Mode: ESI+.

dict(Spectrum="F1", ParentMz=295.1628, mz=[91.054, 92.059, 94.059, 100.087, 110.071, 118.065, 119.048, 120.079, 126.115, 132.079, 136.075, 137.059, 137.076, 147.050, 169.101, 187.129, 189.101, 247.147], intensity=[37.8, 11.3, 5.8, 4.5, 8.1, 5.7, 30.9, 6.2, 4.5, 5.8, 100.0, 6.3, 4.9, 5.9, 4.6, 4.5, 5.8, 4.7], label=["C7H7+", "", "", "", "", "C8H8N+", "C8H7O+", "", "", "C9H10N+", "C8H10NO+", "C8H9O2+", "", "", "C13H13+", "", "C11H13N2O+", ""])
ID: [M+H]+ of C15H22N2O4; a weak lead is H-Tyr-Leu-OH, CC(C)CC(NC(=O)C(N)Cc1ccc(O)cc1)C(=O)O or something close to it. (p = 0.60). It comes off at 181 s.
Possible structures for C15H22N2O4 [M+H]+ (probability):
- 6% H-Tyr-Ile-OH, CCC(C)C(NC(=O)C(N)Cc1ccc(O)cc1)C(=O)O
- 4% H-Tyr-Leu-OH, CC(C)CC(NC(=O)C(N)Cc1ccc(O)cc1)C(=O)O
- 4% H-Leu-Tyr-OH, CC(C)CC(N)C(=O)NC(Cc1ccc(O)cc1)C(=O)O
- 86% other

dict(Spectrum="F2", ParentMz=564.2636, mz=[120.076, 126.055, 127.037, 155.081, 158.091, 171.106, 173.128, 181.096, 186.086, 187.106, 199.106, 201.120, 231.108, 249.120, 259.088, 277.115, 288.160, 411.205], intensity=[6.4, 5.7, 10.7, 6.4, 6.6, 7.9, 6.4, 5.7, 11.6, 100.0, 8.0, 7.2, 21.5, 43.4, 6.4, 13.3, 15.9, 7.2], label=["C3H10N3O2+", "C6H8NO2+", "", "C7H11N2O2+", "C6H12N3O2+", "", "C8H17N2O2+", "C9H13N2O2+", "C7H12N3O3+", "C8H15N2O3+", "C9H15N2O3+", "", "C8H15N4O4+", "", "", "", "", "C15H31N4O9+"])
ID: Likely formula C26H37N5O9 ([M+H]+, ion C26H38N5O9+). A better scan would help confirm this. (p = 0.91). It comes off at 184 s.
Possible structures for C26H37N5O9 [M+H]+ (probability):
- 18% CC(NC(=O)C1CCCN1C(=O)C(NC(=O)C(Cc1ccccc1)NC(=O)C(N)CCC(=O)O)C(C)O)C(=O)O (in silico)
- 82% other

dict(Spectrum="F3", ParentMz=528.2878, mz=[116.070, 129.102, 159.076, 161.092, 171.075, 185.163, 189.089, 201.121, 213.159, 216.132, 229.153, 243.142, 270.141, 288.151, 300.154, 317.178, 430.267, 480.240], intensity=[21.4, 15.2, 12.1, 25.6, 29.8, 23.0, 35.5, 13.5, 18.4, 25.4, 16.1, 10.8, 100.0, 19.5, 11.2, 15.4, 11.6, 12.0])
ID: Small ions: 116.070 C5H10NO2+. It comes off at 185 s.

dict(Spectrum="F4", ParentMz=444.2784, mz=[118.087, 129.060, 129.104, 132.101, 136.073, 171.109, 171.148, 175.107, 183.149, 198.109, 199.144, 201.123, 234.134, 246.146, 247.142, 273.114, 289.139, 307.172], intensity=[10.5, 12.4, 20.3, 12.3, 16.7, 9.9, 100.0, 55.4, 10.4, 8.4, 62.7, 21.4, 12.0, 26.6, 12.6, 9.1, 8.7, 13.2], label=["C5H12NO2+", "", "", "C6H14NO2+", "", "", "C9H19N2O+", "C7H15N2O3+", "C10H19N2O+", "", "C10H19N2O2+", "C9H17N2O3+", "", "", "", "", "C12H21N2O6+", ""])
ID: Likely formula C20H37N5O6 ([M+H]+, ion C20H38N5O6+). A better scan would help confirm this. (p = 0.85). It comes off at 181 s.
Possible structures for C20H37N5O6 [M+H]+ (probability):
- 15% CC(NC(=O)C(NC(=O)C(N)C(C)C)C(C)C)C(=O)NCC(=O)NC(C(=O)O)C(C)C (in silico)
- 85% other

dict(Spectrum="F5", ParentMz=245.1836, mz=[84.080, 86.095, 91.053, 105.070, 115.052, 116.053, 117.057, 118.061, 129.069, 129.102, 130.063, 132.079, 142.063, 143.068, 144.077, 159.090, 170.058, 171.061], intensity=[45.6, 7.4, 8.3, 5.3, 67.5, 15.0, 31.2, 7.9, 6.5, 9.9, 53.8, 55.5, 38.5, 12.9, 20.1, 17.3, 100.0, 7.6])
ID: Small ions: 86.095 C5H12N+, 84.080 C5H10N+. Possible markers: 84.080 (lysine or pipecolate immonium). It comes off at 182 s.

dict(Spectrum="F6", ParentMz=373.2783, mz=[84.044, 103.056, 110.071, 120.079, 121.081, 122.023, 129.101, 156.075, 157.060, 175.063, 183.122, 196.070, 197.165, 199.126, 203.065, 214.190, 225.103, 228.111], intensity=[8.0, 24.2, 24.5, 100.0, 12.0, 9.5, 21.2, 28.8, 13.6, 15.3, 7.6, 8.0, 8.0, 7.3, 14.3, 7.3, 7.5, 9.1], label=["C4H6NO+", "", "C5H8N3+", "C8H10N+", "", "C6H4NO2+", "C6H13N2O+", "C6H10N3O2+", "C6H9N2O3+", "", "C8H15N4O+", "C8H10N3O3+", "C11H21N2O+", "", "", "C11H24N3O+", "", ""])
ID: [M+H]+ of C18H36N4O4; a weak lead is Leu-Lys-Leu, CC(C)CC(N)C(=O)NC(CCCCN)C(=O)NC(CC(C)C)C(=O)O or something close to it. A better scan would help confirm this. (p = 0.51). It comes off at 182 s.

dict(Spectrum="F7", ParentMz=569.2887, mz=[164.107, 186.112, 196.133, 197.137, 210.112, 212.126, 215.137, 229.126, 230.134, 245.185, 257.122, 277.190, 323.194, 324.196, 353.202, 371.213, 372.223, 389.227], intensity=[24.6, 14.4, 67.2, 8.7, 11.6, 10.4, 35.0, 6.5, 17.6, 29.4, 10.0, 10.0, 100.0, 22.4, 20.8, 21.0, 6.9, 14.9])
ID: Precursor loses C6H12O6 to 389.227, C12H20O10 to 245.185. It comes off at 180 s.

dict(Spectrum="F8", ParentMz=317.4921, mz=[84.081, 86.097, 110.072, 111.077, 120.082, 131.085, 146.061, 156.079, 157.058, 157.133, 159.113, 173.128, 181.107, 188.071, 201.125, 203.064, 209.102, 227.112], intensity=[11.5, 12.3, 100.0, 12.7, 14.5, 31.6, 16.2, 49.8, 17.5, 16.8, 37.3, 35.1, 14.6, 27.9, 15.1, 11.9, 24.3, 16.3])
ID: Small ions: 86.097 C5H12N+, 84.081 C5H10N+. It comes off at 182 s.

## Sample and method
Listed for the study as a whole: Homo sapiens, Bacteria
Instrument: Orbitrap Fusion
Preparation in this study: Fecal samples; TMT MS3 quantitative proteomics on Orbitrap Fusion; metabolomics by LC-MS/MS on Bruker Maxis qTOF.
Title: UC Severity Multiomics MSV000082094
